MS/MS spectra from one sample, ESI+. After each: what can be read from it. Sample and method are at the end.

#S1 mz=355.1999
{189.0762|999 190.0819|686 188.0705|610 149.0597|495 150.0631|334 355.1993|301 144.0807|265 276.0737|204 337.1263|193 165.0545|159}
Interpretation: Best ion formula, uncertain: C21H27N2O3+. Elutes at 1.9 min.

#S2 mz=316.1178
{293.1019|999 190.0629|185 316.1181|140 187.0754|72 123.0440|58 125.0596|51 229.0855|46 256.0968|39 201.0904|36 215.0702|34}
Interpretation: Composition C17H18NO5+; not identified further. Another ion of the same compound would help confirm this. Much of the strong signal is not assigned to this ion. Elutes at 2.0 min.

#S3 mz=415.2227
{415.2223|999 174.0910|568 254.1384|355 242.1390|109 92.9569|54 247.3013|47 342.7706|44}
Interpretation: [M+H]+ of C23H30N2O5, probably Methyle reserpate, COC(=O)C1C2CC3c4[nH]c5cc(OC)ccc5c4CCN3CC2CC(O)C1OC. Confidence 0.77. Elutes at 2.0 min.
Peak assignments: 174.0910 C11H12NO+; 242.1390 C12H20NO4+; 254.1384 C13H20NO4+; 415.2223 precursor
Chance of each structure for C23H30N2O5 [M+H]+: Methyle reserpate, COC(=O)C1C2CC3c4[nH]c5cc(OC)ccc5c4CCN3CC2CC(O)C1OC 77%; none of these 23%

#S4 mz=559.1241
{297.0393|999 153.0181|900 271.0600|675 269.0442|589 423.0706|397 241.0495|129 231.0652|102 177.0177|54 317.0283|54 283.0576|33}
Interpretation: [M+H]+ of C30H22O11; probably Garcinia biflavonoid 1, O=C1c2c(O)cc(O)c(C3C(=O)c4c(O)cc(O)cc4OC3c3ccc(O)cc3)c2OC(c2ccc(O)cc2)C1O or a near isomer. Class: Flavonoids. Confidence 0.74. Elutes at 4.1 min.
Peak assignments: 153.0181 C7H5O4+; 177.0177 C9H5O4+; 231.0652 C13H11O4+; 241.0495 C14H9O4+; 269.0442 C15H9O5+; 271.0600 C15H11O5+; 297.0393 C16H9O6+; 317.0283 C15H9O8+; 423.0706 C22H15O9+
Chance of each structure for C30H22O11 [M+H]+: Garcinia biflavonoid 1, O=C1c2c(O)cc(O)c(C3C(=O)c4c(O)cc(O)cc4OC3c3ccc(O)cc3)c2OC(c2ccc(O)cc2)C1O 13%; O=C1CC(c2ccc(O)c(O)c2)Oc2c1c(O)cc(O)c2C1C(=O)c2c(O)cc(O)cc2OC1c1ccc(O)cc1 13%; O=C1c2c(O)cc(O)cc2OC(c2ccc(O)cc2)C1c1c(O)cc2c(c1O)C(=O)C(O)(Cc1ccc(O)cc1)O2 4%; O=C(C(O)=Cc1ccc(O)cc1)c1c(O)cc(O)c(C2C(=O)c3c(O)cc(O)cc3OC2c2ccc(O)cc2)c1O 3%; none of these 67%

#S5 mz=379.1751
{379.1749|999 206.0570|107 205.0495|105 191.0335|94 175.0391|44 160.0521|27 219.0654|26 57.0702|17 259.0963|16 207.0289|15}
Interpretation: Tentatively COc1cc2oc(=O)ccc2cc1C(OC(=O)CC(C)C)C(O)C(C)(C)O or a related isomer (C20H26O7, [M+H]+). Confidence 0.66. Elutes at 5.2 min.
Peak assignments: 57.0702 C4H9+; 160.0521 C10H8O2+•; 175.0391 C10H7O3+; 191.0335 C10H7O4+; 205.0495 C11H9O4+; 206.0570 C11H10O4+•; 207.0289 C10H7O5+; 219.0654 C12H11O4+; 259.0963 C15H15O4+; 379.1749 precursor
Chance of each structure for C20H26O7 [M+H]+: COc1cc2oc(=O)ccc2cc1C(O)C(OC(=O)CC(C)C)C(C)(C)O 27%; COc1cc2oc(=O)ccc2cc1C(OC(=O)CC(C)C)C(O)C(C)(C)O 16%; CCC(C)C(=O)OC(C(O)c1cc2ccc(=O)oc2cc1OC)C(C)(C)O 4%; none of these 53%

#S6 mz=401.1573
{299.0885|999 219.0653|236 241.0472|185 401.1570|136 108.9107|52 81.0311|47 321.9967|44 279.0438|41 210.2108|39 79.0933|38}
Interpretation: [M+Na]+ of C20H26O7; best candidate, uncertain: COc1cc2oc(=O)ccc2cc1C(OC(=O)CC(C)C)C(O)C(C)(C)O. Class: Coumarins and derivatives. Confidence 0.52. Elutes at 5.5 min.
Peak assignments: 81.0311 C3H6NaO+; 219.0653 C12H11O4+; 241.0472 C12H10NaO4+; 299.0885 C15H16NaO5+; 401.1570 precursor
Chance of each structure for C20H26O7 [M+Na]+: COc1cc2oc(=O)ccc2cc1C(OC(=O)CC(C)C)C(O)C(C)(C)O 52%; COc1cc2oc(=O)ccc2cc1C(O)C(OC(=O)CC(C)C)C(C)(C)O 17%; CCC(C)C(=O)OC(C(O)c1cc2ccc(=O)oc2cc1OC)C(C)(C)O 3%; none of these 28%

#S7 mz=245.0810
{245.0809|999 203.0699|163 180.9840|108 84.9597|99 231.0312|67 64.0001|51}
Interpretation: Best ion formula, uncertain: C14H13O4+. Elutes at 5.7 min.

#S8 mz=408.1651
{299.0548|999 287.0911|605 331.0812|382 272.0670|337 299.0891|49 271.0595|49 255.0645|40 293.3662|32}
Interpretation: Ion C20H26NO8+, likely [M+NH4]+ of C20H22O8; structure open. Confidence 0.98. Elutes at 6.5 min.
Peak assignments: 272.0670 C15H12O5+•; 287.0911 C16H15O5+; 331.0812 C17H15O7+
Chance of each structure for C20H22O8 [M+NH4]+: CCCOC(=O)c1c(O)cc(C)cc1Oc1c(OC)cc(O)cc1C(=O)OC (in silico) 20%; none of these 80%

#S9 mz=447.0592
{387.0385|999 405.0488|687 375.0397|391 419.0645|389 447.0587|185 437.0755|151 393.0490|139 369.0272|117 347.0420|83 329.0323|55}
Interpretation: Losses from the precursor: CO to 419.0645, C2H2O to 405.0488, C2H4O2 to 387.0385. Elutes at 6.6 min.

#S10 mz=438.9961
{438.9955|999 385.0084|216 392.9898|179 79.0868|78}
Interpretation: Best ion formula, uncertain: C17H14Cl2NaO8+. Confidence 0.64. Elutes at 6.9 min.
Peak assignments: 392.9898 C16H12Cl2NaO6+; 438.9955 precursor

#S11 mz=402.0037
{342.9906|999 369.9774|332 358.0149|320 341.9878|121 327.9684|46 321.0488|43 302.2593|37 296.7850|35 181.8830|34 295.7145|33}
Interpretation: Losses from the precursor: CH4O to 369.9774, CO2 to 358.0149. Elutes at 6.9 min.

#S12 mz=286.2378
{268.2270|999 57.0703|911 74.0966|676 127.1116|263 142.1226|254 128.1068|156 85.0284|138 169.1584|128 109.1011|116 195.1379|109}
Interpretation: Tentatively the lipid FA 12:1;O2 amide of isobutylamine (C16H31NO3, [M+H]+). Confidence 0.74. Elutes at 7.2 min.
Peak assignments: 57.0703 C4H9+; 74.0966 C4H12N+; 85.0284 C4H5O2+; 109.1011 C8H13+; 127.1116 C8H15O+; 128.1068 C7H14NO+; 142.1226 C8H16NO+; 169.1584 C11H21O+; 268.2270 C16H30NO2+

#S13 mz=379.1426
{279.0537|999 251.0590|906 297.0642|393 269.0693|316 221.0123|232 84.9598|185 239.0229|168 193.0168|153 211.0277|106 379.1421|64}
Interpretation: Reads as metal adduct ion. Confidence 0.69. Elutes at 7.3 min.

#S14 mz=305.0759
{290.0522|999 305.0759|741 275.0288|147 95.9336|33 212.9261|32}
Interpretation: Formula candidates: C17H18ClOS+ (score 0.46, explains 66%). Elutes at 7.7 min.

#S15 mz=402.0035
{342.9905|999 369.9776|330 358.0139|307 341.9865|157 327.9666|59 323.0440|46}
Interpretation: Losses from the precursor: CH4O to 369.9776, CO2 to 358.0139. Elutes at 8.3 min.

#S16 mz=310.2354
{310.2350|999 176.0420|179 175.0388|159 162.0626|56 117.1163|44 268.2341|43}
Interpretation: Composition C16H33NNaO3+; not identified further. Another ion of the same compound would help confirm this. Elutes at 9.4 min.

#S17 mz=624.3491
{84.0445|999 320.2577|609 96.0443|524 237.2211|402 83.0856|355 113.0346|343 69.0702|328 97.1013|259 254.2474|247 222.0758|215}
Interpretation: By mass alone: 113.0346 C4H5N2O2+, 97.1013 C7H13+, 96.0443 C5H6NO+, 84.0445 C4H6NO+, 83.0856 C6H11+, 69.0702 C5H9+. Formula candidates: C31H50N3O10+ (score 0.25, explains 100%). Elutes at 9.5 min.

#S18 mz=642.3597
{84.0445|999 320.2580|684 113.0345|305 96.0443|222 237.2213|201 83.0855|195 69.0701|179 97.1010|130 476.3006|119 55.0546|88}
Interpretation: By mass alone: 113.0345 C4H5N2O2+, 97.1010 C7H13+, 96.0443 C5H6NO+, 84.0445 C4H6NO+, 83.0855 C6H11+, 69.0701 C5H9+, 55.0546 C4H7+. Elutes at 9.5 min.

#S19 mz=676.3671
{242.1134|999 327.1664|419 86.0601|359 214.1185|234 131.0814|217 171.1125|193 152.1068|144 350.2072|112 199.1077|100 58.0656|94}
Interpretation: By mass alone: 152.1068 C9H14NO+, 131.0814 C5H11N2O2+, 86.0601 C4H8NO+, 58.0656 C3H8N+. Elutes at 9.8 min.

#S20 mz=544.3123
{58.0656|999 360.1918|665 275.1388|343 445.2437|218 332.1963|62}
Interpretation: Best ion formula, uncertain: C28H42N5O6+. Class: Carboxylic acids and derivatives. Confidence 0.64. Elutes at 9.8 min.
Peak assignments: 58.0656 C3H8N+; 275.1388 C15H19N2O3+; 332.1963 C18H26N3O3+; 360.1918 C19H26N3O4+; 445.2437 C23H33N4O5+

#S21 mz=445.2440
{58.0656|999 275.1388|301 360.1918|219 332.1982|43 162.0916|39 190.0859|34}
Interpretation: By mass alone: 58.0656 C3H8N+. Formula candidates: C23H33N4O5+ (score 0.14, explains 93%). Elutes at 9.8 min.

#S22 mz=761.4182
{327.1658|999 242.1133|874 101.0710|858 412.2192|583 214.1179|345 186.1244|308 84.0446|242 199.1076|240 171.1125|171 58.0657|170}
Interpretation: By mass alone: 171.1125 C8H15N2O2+, 101.0710 C4H9N2O+, 84.0446 C4H6NO+, 58.0657 C3H8N+. Elutes at 9.9 min.

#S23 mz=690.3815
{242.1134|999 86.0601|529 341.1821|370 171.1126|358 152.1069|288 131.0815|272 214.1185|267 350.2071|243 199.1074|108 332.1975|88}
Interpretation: By mass alone: 171.1126 C8H15N2O2+, 152.1069 C9H14NO+, 131.0815 C5H11N2O2+, 86.0601 C4H8NO+. Elutes at 9.9 min.

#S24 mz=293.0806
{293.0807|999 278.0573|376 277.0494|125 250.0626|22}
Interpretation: [M+H]+ of C18H12O4; best candidate, uncertain: karanjin, COc1c(-c2ccccc2)oc2c(ccc3occc32)c1=O. Confidence 0.53. Elutes at 9.9 min.
Peak assignments: 277.0494 C17H9O4+; 278.0573 C17H10O4+•; 293.0807 precursor
Chance of each structure for C18H12O4 [M+H]+: karanjin, COc1c(-c2ccccc2)oc2c(ccc3occc32)c1=O 53%; 7-methoxy-8-phenylfuro[3,2-h]chromen-6-one, COc1c(-c2ccccc2)oc2c(ccc3ccoc32)c1=O 13%; Ponganone XI, COc1c(-c2ccccc2)oc2cc3occc3cc2c1=O 9%; CCc1c(C2=C=CC=C2)oc2c(cc(O)c3occc32)c1=O (in silico) 4%; none of these 21%

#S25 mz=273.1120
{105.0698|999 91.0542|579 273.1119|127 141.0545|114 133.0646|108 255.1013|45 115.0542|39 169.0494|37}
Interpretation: Ion C16H17O4+, likely [M+H]+ of C16H16O4; structure open. Confidence 1.00. Elutes at 10.0 min.
Peak assignments: 91.0542 C7H7+; 105.0698 C8H9+; 133.0646 C9H9O+; 141.0545 C7H9O3+; 255.1013 C16H15O3+; 273.1119 precursor
Chance of each structure for C16H16O4 [M+H]+: 2',6'-dihydroxy-4'-methoxydihydrochalcone, COc1cc(O)c(C(=O)CCc2ccccc2)c(O)c1 30%; none of these 70%

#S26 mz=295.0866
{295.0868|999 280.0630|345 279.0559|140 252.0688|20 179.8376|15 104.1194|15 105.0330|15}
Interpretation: Formula candidates: C20H11N2O+ (score 0.50, explains 83%). The first would be C20H10N2O as [M+H]+. Elutes at 10.0 min.

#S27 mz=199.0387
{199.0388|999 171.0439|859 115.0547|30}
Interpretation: Best ion formula, uncertain: C12H7O3+. Possibly formed in the source. Confidence 0.56. Elutes at 10.7 min.
Peak assignments: 171.0439 C11H7O2+; 199.0388 precursor

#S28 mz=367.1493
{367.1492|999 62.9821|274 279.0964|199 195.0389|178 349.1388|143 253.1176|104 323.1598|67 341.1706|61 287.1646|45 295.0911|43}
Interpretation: Losses from the precursor: H2O to 349.1388, CO2 to 323.1598. Elutes at 10.7 min.

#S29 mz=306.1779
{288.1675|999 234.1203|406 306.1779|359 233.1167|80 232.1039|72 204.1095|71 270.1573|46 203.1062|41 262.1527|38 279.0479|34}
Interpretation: Best ion formula, uncertain: C18H25O4+. What was isolated is the M+1 isotope of that ion. Elutes at 10.7 min.

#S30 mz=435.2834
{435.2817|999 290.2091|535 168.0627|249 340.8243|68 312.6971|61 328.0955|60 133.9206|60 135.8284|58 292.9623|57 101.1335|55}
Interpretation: Best ion formula, uncertain: C22H40N2NaO5+. Confidence 0.79. Elutes at 10.9 min.
Peak assignments: 168.0627 C6H11NNaO3+; 290.2091 C16H29NNaO2+; 435.2817 precursor

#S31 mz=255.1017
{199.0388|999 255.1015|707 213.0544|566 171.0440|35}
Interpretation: [M+H]+ of C16H14O3, probably 3-(alpha,alpha-dimethylallyl)psoralen, C=CC(C)(C)c1cc2cc3ccoc3cc2oc1=O. Confidence 0.74. Elutes at 11.2 min.
Peak assignments: 199.0388 C12H7O3+; 213.0544 C13H9O3+; 255.1015 precursor
Chance of each structure for C16H14O3 [M+H]+: 3-(alpha,alpha-dimethylallyl)psoralen, C=CC(C)(C)c1cc2cc3ccoc3cc2oc1=O 74%; none of these 26%

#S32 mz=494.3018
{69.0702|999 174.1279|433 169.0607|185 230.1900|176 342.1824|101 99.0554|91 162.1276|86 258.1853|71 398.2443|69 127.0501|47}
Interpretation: Tentatively C=CC(C)(C)C(=O)Nc1c(CC=C(C)C)cc(CC=C(C)C)cc1C(=O)CC1NC(=O)C(C)NC1=O or a related isomer (C29H39N3O4, [M+H]+). Class: Organooxygen compounds. Confidence 0.59. Elutes at 11.3 min.
Peak assignments: 69.0702 C5H9+; 99.0554 C4H7N2O+; 127.0501 C5H7N2O2+; 162.1276 C11H16N+; 169.0607 C7H9N2O3+; 174.1279 C12H16N+; 230.1900 C16H24N+; 258.1853 C17H24NO+; 398.2443 C23H32N3O3+
Chance of each structure for C29H39N3O4 [M+H]+: C=CC(C)(C)C(=O)Nc1c(CC=C(C)C)cc(CC=C(C)C)cc1C(=O)CC1NC(=O)C(C)NC1=O 59%; none of these 41%

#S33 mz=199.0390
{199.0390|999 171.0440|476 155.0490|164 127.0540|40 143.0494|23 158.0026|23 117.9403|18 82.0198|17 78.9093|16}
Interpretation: [M+H]+ of C12H6O3; best candidate, uncertain: 1,8-Naphthalic anhydride, O=C1OC(=O)c2cccc3cccc1c23. Confidence 0.63. Elutes at 11.3 min.
Peak assignments: 127.0540 C10H7+; 143.0494 C10H7O+; 155.0490 C11H7O+; 171.0440 C11H7O2+; 199.0390 precursor
Chance of each structure for C12H6O3 [M+H]+: 1,8-Naphthalic anhydride, O=C1OC(=O)c2cccc3cccc1c23 63%; O=c1oc(=O)c2cccc3ccc1cc32 4%; O=c1oc(=O)c2cccc3c1cccc23 3%; none of these 30%

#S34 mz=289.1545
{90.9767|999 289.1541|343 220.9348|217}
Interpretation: Best ion formula, uncertain: C12H27NaO4P+. Much of the strong signal is not assigned to this ion. Elutes at 11.4 min.

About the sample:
Mass spectrometer: Q Exactive
Preparation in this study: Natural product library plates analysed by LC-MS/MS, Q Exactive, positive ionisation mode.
Material: natural product library plate
Method: Q Exactive, positive mode
Data set: NIH NPAC ACONN Natural Products - Q-Exactive - Positive
Keywords: Natural Products
